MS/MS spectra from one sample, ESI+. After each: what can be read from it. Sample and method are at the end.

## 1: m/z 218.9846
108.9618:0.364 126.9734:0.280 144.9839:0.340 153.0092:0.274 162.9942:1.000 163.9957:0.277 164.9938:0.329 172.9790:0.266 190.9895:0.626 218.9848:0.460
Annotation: Reads as inorganic or metal-containing ion. tR 0.5 min.

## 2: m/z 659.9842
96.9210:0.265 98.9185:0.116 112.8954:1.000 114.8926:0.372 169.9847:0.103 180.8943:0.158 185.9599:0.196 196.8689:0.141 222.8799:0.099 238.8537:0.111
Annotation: Reads as inorganic or metal-containing ion. This scan alone may not settle the call. tR 0.5 min.

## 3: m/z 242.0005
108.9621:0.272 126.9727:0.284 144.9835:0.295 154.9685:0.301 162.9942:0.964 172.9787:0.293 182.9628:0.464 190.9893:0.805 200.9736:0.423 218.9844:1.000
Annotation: Reads as inorganic or metal-containing ion. tR 0.5 min.

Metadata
Species: Kyphosus vaigiensis
Instrument: maXis
Study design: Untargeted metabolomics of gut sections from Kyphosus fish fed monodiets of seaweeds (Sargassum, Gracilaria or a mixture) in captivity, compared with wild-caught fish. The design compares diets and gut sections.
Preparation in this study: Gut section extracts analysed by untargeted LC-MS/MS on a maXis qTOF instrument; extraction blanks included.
Treatment: Gracilaria diet
Setting: farmed
Material: stomach
Title: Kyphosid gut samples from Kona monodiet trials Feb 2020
Tags: fish, seaweed, digestion, metabolomics
